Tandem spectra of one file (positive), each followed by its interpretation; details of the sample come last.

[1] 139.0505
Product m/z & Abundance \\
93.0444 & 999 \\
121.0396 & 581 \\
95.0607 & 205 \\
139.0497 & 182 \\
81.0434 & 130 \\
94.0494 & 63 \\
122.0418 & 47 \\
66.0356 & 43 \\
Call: Likely Urocanic acid, O=C(O)C=Cc1cnc[nH]1 (C6H6N2O2, [M+H]+). Likely class: Azoles. Retention time: 17 s.
Annotated peaks: 66.0356 C4H4N+ (C2H3NO2 lost); 81.0434 C4H5N2+ (C2H2O2 lost); 93.0444 C5H5N2+ (CH2O2 lost); 95.0607 C5H7N2+ (CO2 lost); 121.0396 C6H5N2O+ (H2O lost); 139.0497 precursor
Structure candidates for C6H6N2O2 [M+H]+, most likely first: Urocanic acid, O=C(O)C=Cc1cnc[nH]1, p=0.88; something else, p=0.12

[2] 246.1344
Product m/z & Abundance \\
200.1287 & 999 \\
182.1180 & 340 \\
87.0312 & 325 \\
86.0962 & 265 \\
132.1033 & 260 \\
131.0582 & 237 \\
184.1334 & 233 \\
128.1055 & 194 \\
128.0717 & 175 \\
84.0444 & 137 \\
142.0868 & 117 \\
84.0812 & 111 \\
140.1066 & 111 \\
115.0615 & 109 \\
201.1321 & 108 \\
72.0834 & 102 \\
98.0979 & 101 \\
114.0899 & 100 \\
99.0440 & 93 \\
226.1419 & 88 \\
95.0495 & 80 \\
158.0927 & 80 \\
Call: Best ion formula, uncertain: C11H20NO5+. Likely class: Carboxylic acids and derivatives. Retention time: 26 s.
Annotated peaks: 84.0444 C4H6NO+; 84.0812 C5H10N+; 86.0962 C5H12N+; 95.0495 C6H7O+; 98.0979 C6H12N+; 99.0440 C5H7O2+; 114.0899 C6H12NO+; 128.0717 C6H10NO2+; 128.1055 C7H14NO+; 132.1033 C6H14NO2+; 140.1066 C8H14NO+; 142.0868 C7H12NO2+; 182.1180 C10H16NO2+ (CH2O2 + H2O lost); 184.1334 C10H18NO2+ (CH2O3 lost); 200.1287 C10H18NO3+ (CH2O2 lost)

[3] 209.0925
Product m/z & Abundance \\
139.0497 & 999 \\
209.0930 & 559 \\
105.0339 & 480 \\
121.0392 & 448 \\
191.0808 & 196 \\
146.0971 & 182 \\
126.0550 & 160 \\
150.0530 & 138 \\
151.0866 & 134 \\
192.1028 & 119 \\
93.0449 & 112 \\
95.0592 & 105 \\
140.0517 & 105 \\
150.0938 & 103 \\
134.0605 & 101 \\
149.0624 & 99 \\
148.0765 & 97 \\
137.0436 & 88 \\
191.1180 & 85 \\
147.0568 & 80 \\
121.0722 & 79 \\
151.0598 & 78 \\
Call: Ion C10H13N2O3+, likely [M+H]+ of C10H12N2O3; structure open. Retention time: 26 s.
Annotated peaks: 93.0449 C5H5N2+; 95.0592 C5H7N2+; 105.0339 C7H5O+; 121.0392 C6H5N2O+ (C4H8O2 lost); 126.0550 C6H8NO2+ (C4H5NO lost); 134.0605 C8H8NO+ (C2H5NO2 lost); 139.0497 C6H7N2O2+ (C4H6O lost); 147.0568 C8H7N2O+ (C2H6O2 lost); 148.0765 C9H10NO+ (CH3NO2 lost); 151.0866 C8H11N2O+ (C2H2O2 lost); 191.0808 C10H11N2O2+ (H2O lost); 209.0930 precursor
Structure candidates for C10H12N2O3 [M+H]+, most likely first: O=C(C=Cc1c[nH]cn1)OCC=CCO (in silico), p=0.22; something else, p=0.78

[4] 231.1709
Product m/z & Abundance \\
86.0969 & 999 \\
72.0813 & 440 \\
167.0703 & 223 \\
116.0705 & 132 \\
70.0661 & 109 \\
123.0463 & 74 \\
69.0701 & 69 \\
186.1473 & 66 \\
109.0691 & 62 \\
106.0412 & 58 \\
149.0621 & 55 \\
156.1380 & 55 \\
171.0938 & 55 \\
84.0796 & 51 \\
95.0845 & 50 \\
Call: [M+H]+ of C11H22N2O3; a weak lead is H-Ile-Val-OH, CCC(C)C(N)C(=O)NC(C(=O)O)C(C)C or something close to it. Likely class: Carboxylic acids and derivatives. Retention time: 48 s.
Annotated peaks: 69.0701 C5H9+; 70.0661 C4H8N+; 72.0813 C4H10N+; 84.0796 C5H10N+; 86.0969 C5H12N+; 95.0845 C7H11+; 116.0705 C5H10NO2+; 156.1380 C9H18NO+ (C2H5NO2 lost); 186.1473 C10H20NO2+ (CH3NO lost)
Structure candidates for C11H22N2O3 [M+H]+, most likely first: H-Ile-Val-OH, CCC(C)C(N)C(=O)NC(C(=O)O)C(C)C, p=0.11; Leucylvaline, CC(C)CC(N)C(=O)NC(C(=O)O)C(C)C, p=0.09; something else, p=0.80

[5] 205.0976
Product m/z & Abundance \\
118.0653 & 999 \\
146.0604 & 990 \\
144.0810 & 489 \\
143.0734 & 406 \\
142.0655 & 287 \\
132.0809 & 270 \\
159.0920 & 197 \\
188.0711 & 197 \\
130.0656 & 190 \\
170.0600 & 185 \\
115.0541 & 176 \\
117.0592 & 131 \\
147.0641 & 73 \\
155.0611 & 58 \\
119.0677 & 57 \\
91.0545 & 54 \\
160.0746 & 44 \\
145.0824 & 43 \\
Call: Likely Tryptophan, NC(Cc1c[nH]c2ccccc12)C(=O)O (C11H12N2O2, [M+H]+). Likely class: Indoles and derivatives. Retention time: 55 s.
Annotated peaks: 91.0545 C7H7+; 115.0541 C9H7+ (C2H6N2O2 lost); 118.0653 C8H8N+ from *c1c[nH]c2ccccc12; 130.0656 C9H8N+ indolylmethyl (quinolinium); 132.0809 C9H10N+ from *Cc1c[nH]c2ccccc12; 142.0655 C10H8N+ (CH5NO2 lost); 144.0810 C10H10N+ (CH3NO2 lost); 146.0604 C9H8NO+ (C2H5NO lost); 155.0611 C10H7N2+ (CH6O2 lost); 159.0920 C10H11N2+ tryptophan immonium; 160.0746 C10H10NO+ (CH3NO lost); 170.0600 C11H8NO+ (H2O + NH3 lost); 188.0711 C11H10NO2+ (NH3 lost)
Structure candidates for C11H12N2O2 [M+H]+, most likely first: Tryptophan, NC(Cc1c[nH]c2ccccc12)C(=O)O, p=0.72; something else, p=0.28

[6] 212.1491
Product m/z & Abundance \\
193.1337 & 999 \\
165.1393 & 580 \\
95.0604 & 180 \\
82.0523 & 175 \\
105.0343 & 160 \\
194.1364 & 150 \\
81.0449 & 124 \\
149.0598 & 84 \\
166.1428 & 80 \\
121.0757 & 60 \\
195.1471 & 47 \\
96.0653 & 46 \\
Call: Best ion formula, uncertain: C11H19N2O2+. What was isolated is the M+1 isotope of that ion. Retention time: 133 s.

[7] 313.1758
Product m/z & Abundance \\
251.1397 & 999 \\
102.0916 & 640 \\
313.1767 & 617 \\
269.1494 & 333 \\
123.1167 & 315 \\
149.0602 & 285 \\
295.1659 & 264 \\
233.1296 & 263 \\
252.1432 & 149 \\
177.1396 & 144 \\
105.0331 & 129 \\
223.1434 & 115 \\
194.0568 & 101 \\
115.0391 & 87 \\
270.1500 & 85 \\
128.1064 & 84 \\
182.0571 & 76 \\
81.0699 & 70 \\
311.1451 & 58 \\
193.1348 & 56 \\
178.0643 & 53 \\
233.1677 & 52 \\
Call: Best ion formula, uncertain: C15H25N2O5+. A better scan would help confirm this. Retention time: 141 s.
Annotated peaks: 81.0699 C6H9+; 102.0916 C5H12NO+; 105.0331 C7H5O+; 115.0391 C5H7O3+; 123.1167 C9H15+; 128.1064 C7H14NO+; 149.0602 C9H9O2+; 177.1396 C11H17N2+; 193.1348 C11H17N2O+; 223.1434 C12H19N2O2+ (C3H6O3 lost); 233.1296 C13H17N2O2+ (C2H8O3 lost); 233.1677 C14H21N2O+ (CH4O4 lost); 251.1397 C13H19N2O3+ (C2H6O2 lost); 269.1494 C13H21N2O4+ (C2H4O lost); 295.1659 C15H23N2O4+ (H2O lost); 313.1767 precursor

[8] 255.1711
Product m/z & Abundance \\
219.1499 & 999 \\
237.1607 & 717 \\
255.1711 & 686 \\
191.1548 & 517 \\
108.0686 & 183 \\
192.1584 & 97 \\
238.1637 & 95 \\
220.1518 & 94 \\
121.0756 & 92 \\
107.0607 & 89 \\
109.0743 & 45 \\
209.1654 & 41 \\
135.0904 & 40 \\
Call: Ion C13H23N2O3+, likely [M+H]+ of C13H22N2O3; structure open. Retention time: 148 s.
Annotated peaks: 107.0607 C6H7N2+; 121.0756 C7H9N2+; 135.0904 C8H11N2+; 191.1548 C12H19N2+ (CH2O2 + H2O lost); 209.1654 C12H21N2O+ (CH2O2 lost); 219.1499 C13H19N2O+ (2 H2O lost); 237.1607 C13H21N2O2+ (H2O lost); 255.1711 precursor
Structure candidates for C13H22N2O3 [M+H]+, most likely first: O=C(O)CCCCCCCCC(O)c1cnc[nH]1 (in silico), p=0.11; something else, p=0.89

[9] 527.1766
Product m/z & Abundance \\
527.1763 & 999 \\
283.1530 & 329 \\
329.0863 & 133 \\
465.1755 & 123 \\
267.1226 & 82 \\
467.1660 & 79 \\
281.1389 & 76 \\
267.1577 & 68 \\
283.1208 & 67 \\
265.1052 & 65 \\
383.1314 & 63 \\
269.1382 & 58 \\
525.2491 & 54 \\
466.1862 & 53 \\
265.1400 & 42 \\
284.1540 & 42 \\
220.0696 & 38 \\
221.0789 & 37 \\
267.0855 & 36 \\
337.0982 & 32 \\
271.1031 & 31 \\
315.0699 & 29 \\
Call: Ion C22H32NaO13+, likely [M+Na]+ of C22H32O13; structure open. Retention time: 167 s.
Annotated peaks: 265.1400 C13H22NaO4+; 271.1031 C9H19O9+; 283.1208 C14H19O6+; 337.0982 C9H21O13+; 465.1755 C21H30NaO10+ (CH2O3 lost); 527.1763 precursor
Structure candidates for C22H32O13 [M+Na]+, most likely first: COc1cc(CC(O)CO)ccc1OC1OC(COC(=O)CC(C)(O)CC(=O)O)C(O)C(O)C1O (in silico), p=0.16; something else, p=0.84

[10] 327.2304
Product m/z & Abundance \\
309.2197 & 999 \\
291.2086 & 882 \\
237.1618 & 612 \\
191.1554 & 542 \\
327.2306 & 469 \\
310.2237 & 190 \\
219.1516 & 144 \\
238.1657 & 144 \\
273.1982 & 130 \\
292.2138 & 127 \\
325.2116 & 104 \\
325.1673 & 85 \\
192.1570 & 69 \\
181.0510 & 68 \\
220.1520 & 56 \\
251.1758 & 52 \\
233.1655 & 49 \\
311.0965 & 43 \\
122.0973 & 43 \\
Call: Ion C17H31N2O4+, likely [M+H]+ of C17H30N2O4; structure open. Retention time: 185 s.
Annotated peaks: 122.0973 C8H12N+; 191.1554 C12H19N2+; 233.1655 C14H21N2O+ (C3H10O3 lost); 237.1618 C13H21N2O2+ (C4H10O2 lost); 251.1758 C14H23N2O2+ (C3H8O2 lost); 273.1982 C17H25N2O+ (3 H2O lost); 291.2086 C17H27N2O2+ (2 H2O lost); 309.2197 C17H29N2O3+ (H2O lost); 327.2306 precursor

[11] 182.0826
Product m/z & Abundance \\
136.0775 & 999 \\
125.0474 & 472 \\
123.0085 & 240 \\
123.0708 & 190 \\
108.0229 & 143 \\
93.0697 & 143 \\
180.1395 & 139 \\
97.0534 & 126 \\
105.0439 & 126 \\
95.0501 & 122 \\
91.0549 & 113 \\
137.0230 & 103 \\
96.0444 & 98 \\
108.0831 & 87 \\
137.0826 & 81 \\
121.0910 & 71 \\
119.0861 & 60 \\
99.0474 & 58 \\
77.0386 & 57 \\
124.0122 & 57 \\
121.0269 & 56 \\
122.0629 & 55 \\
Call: Ion C9H12NO3+, likely [M+H]+ of C9H11NO3; structure open. Likely class: Carboxylic acids and derivatives. Retention time: 189 s.
Annotated peaks: 77.0386 C6H5+; 91.0549 C7H7+ (C2H5NO3 lost); 93.0697 C7H9+ (C2H3NO3 lost); 95.0501 C6H7O+ (C3H5NO2 lost); 96.0444 C5H6NO+ (C4H6O2 lost); 121.0269 C7H5O2+ (C2H7NO lost); 136.0775 C8H10NO+ (CH2O2 lost); 137.0230 C7H5O3+ (C2H7N lost)

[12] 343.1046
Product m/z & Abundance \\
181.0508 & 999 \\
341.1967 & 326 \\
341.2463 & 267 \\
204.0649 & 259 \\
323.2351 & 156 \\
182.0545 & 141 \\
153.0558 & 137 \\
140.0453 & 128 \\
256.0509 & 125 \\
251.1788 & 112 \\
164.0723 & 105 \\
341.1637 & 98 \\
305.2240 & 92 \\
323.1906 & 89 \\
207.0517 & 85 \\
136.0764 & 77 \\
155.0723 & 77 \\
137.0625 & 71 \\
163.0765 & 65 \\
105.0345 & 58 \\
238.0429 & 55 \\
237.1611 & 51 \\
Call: Best ion formula, uncertain: C15H19O9+. A better scan would help confirm this. Retention time: 190 s.
Annotated peaks: 105.0345 C7H5O+; 153.0558 C8H9O3+; 155.0723 C8H11O3+; 163.0765 C10H11O2+; 181.0508 C9H9O4+; 207.0517 C7H11O7+
Structure candidates for C15H20O10 [M+H-H2O]+, most likely first: COc1cc(C(=O)OCC2OC(O)C(O)C(O)C2O)cc(OC)c1O, p=0.21; Benzoic acid + 1O, 2MeO, O-Hex, COc1cc(C(=O)OC2OC(CO)C(O)C(O)C2O)cc(OC)c1O, p=0.06; COc1cc(C(=O)OC2C(O)OC(CO)C(O)C2O)cc(OC)c1O, p=0.03; COc1cc(C(=O)OC2C(O)C(O)OC(CO)C2O)cc(OC)c1O (in silico), p=0.03; something else, p=0.67

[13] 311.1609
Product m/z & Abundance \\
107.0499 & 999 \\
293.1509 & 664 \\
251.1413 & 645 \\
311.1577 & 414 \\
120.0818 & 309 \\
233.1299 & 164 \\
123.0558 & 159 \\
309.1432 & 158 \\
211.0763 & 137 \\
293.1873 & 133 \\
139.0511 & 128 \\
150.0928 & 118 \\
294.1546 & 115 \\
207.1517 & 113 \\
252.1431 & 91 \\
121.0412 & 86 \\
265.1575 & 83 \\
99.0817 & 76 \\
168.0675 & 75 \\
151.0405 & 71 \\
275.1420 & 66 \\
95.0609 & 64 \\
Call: The ion is C15H23N2O5+. A better scan would help confirm this. Retention time: 191 s.
Annotated peaks: 95.0609 C5H7N2+; 99.0817 C6H11O+; 107.0499 C7H7O+; 120.0818 C8H10N+; 121.0412 C6H5N2O+; 123.0558 C6H7N2O+; 139.0511 C6H7N2O2+; 150.0928 C9H12NO+; 151.0405 C8H7O3+; 168.0675 C8H10NO3+; 207.1517 C12H19N2O+; 211.0763 C14H11O2+; 233.1299 C13H17N2O2+ (C2H6O3 lost); 251.1413 C13H19N2O3+ (C2H4O2 lost); 265.1575 C14H21N2O3+ (CH2O2 lost); 275.1420 C15H19N2O3+ (2 H2O lost); 293.1509 C15H21N2O4+ (H2O lost); 311.1577 precursor

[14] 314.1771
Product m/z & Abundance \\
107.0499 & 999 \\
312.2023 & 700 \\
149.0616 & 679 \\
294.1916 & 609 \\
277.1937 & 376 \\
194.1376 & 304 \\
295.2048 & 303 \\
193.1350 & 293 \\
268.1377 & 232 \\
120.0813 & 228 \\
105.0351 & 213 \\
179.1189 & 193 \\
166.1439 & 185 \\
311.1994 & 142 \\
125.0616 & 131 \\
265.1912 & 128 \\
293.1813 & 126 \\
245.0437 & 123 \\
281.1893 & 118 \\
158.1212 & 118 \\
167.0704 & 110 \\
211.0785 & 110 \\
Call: The ion is C19H24NO3+. A better scan would help confirm this. Much of the strong signal is not assigned to this ion. Retention time: 193 s.

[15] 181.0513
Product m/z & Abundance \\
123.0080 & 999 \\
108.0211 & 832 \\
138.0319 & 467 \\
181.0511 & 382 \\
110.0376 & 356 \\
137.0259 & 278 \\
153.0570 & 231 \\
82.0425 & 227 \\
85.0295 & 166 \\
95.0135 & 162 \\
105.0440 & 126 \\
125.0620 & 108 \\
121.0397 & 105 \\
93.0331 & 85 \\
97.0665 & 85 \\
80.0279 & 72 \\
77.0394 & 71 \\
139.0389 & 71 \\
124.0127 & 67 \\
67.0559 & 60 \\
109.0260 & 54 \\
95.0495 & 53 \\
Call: Best ion formula, uncertain: C9H9O4+. Possibly formed in the source. Retention time: 197 s.
Annotated peaks: 67.0559 C5H7+; 77.0394 C6H5+; 85.0295 C4H5O2+ (C5H4O2 lost); 93.0331 C6H5O+ (C3H4O3 lost); 95.0135 C5H3O2+ (C4H6O2 lost); 95.0495 C6H7O+ (C3H2O3 lost); 97.0665 C6H9O+ (C3O3 lost); 139.0389 C7H7O3+ (C2H2O lost); 181.0511 precursor

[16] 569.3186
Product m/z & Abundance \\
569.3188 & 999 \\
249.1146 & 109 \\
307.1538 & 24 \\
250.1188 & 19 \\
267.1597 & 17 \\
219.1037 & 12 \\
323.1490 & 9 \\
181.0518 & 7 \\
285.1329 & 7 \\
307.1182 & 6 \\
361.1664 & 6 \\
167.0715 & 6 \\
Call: Tentatively dodecaethylene glycol, OCCOCCOCCOCCOCCOCCOCCOCCOCCOCCOCCOCCO (C24H50O13, [M+Na]+). This ion alone may not settle the call. Retention time: 199 s.
Annotated peaks: 167.0715 C9H11O3+; 181.0518 C9H9O4+; 219.1037 C13H15O3+; 249.1146 C14H17O4+; 569.3188 precursor

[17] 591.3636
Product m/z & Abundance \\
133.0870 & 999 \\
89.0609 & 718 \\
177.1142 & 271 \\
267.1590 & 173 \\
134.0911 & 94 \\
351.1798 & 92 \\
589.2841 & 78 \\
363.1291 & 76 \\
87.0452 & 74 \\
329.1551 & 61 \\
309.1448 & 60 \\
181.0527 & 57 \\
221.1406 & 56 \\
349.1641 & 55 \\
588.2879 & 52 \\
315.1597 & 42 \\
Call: Tentatively HO-PEG13-OH, OCCOCCOCCOCCOCCOCCOCCOCCOCCOCCOCCOCCOCCO (C26H54O14, [M+H]+). Likely class: Organooxygen compounds. A better scan would help confirm this. Retention time: 203 s.
Annotated peaks: 87.0452 C4H7O2+; 89.0609 C4H9O2+; 133.0870 C6H13O3+; 177.1142 C8H17O4+; 221.1406 C10H21O5+; 267.1590 C15H23O4+; 315.1597 C19H23O4+
Structure candidates for C26H54O14 [M+H]+, most likely first: HO-PEG13-OH, OCCOCCOCCOCCOCCOCCOCCOCCOCCOCCOCCOCCOCCO, p=0.70; something else, p=0.30

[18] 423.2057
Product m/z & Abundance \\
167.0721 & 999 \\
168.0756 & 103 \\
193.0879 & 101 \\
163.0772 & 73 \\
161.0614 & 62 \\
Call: Best ion formula, uncertain: C22H31O8+. A better scan would help confirm this. Retention time: 207 s.
Annotated peaks: 161.0614 C10H9O2+; 163.0772 C10H11O2+; 167.0721 C9H11O3+; 193.0879 C11H13O3+
Structure candidates for C22H30O8 [M+H]+, most likely first: 5,5'-Dimethoxysecoisolariciresinol, COc1cc(CC(CO)C(CO)Cc2cc(OC)c(O)c(OC)c2)cc(OC)c1O, p=0.36; something else, p=0.64

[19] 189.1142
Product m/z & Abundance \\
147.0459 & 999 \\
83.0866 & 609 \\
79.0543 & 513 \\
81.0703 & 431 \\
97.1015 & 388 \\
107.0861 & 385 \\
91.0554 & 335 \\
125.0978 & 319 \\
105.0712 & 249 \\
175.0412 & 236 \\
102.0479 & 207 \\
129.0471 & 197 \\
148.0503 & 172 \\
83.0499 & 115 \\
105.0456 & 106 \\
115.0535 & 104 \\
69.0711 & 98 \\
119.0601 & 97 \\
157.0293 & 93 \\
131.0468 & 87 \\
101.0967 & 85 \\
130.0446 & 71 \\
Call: The ion is C9H17O4+. Likely class: Fatty Acyls. Retention time: 210 s.
Annotated peaks: 69.0711 C5H9+; 79.0543 C6H7+; 81.0703 C6H9+; 83.0499 C5H7O+; 83.0866 C6H11+; 91.0554 C7H7+ (C2H10O4 lost); 97.1015 C7H13+ (C2H4O4 lost); 101.0967 C6H13O+ (C3H4O3 lost); 105.0712 C8H9+ (CH8O4 lost); 107.0861 C8H11+ (CH6O4 lost); 125.0978 C8H13O+ (CH2O2 + H2O lost)

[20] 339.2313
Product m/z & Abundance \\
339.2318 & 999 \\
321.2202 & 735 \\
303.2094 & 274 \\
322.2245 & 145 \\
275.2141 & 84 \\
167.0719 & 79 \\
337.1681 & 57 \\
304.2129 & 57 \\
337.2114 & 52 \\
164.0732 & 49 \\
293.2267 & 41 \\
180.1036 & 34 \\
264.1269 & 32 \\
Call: Ion C18H31N2O4+, likely [M+H]+ of C18H30N2O4; structure open. Retention time: 214 s.
Annotated peaks: 167.0719 C9H11O3+; 180.1036 C10H14NO2+; 275.2141 C17H27N2O+ (CH2O2 + H2O lost); 303.2094 C18H27N2O2+ (2 H2O lost); 321.2202 C18H29N2O3+ (H2O lost); 339.2318 precursor

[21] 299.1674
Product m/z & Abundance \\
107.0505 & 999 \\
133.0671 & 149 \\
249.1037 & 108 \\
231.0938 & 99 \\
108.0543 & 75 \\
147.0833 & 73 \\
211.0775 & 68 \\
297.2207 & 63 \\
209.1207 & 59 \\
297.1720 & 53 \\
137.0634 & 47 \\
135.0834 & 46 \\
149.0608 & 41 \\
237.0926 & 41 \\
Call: Best ion formula, uncertain: C19H23O3+. A better scan would help confirm this. Retention time: 216 s.
Annotated peaks: 107.0505 C7H7O+; 149.0608 C9H9O2+; 211.0775 C14H11O2+ (C5H12O lost); 237.0926 C16H13O2+ (C3H10O lost)

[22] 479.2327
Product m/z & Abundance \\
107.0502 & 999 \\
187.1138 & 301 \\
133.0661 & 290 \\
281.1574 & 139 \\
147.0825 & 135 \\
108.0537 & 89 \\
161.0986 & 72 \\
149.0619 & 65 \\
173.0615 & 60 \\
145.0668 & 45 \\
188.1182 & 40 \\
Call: Ion C25H35O9+, likely [M+H]+ of C25H34O9; structure open. A better scan would help confirm this. Retention time: 216 s.
Annotated peaks: 107.0502 C7H7O+; 133.0661 C9H9O+; 145.0668 C10H9O+; 147.0825 C10H11O+; 149.0619 C9H9O2+; 173.0615 C11H9O2+; 187.1138 C13H15O+
Structure candidates for C25H34O9 [M+H]+, most likely first: OCC1OC(OC(CCc2ccc(O)cc2)CC(O)CCc2ccc(O)cc2)C(O)C(O)C1O, p=0.16; something else, p=0.84

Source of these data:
Organism or sample type: Homo sapiens
Acquired on: impact
Run details: extract: methanol-water (1:1); method: C18 reverse phase, positive ESI, Bruker Maxis Impact; clinical group: type 1 diabetes; material: feces
Dataset: SEED Grants - - Fecal
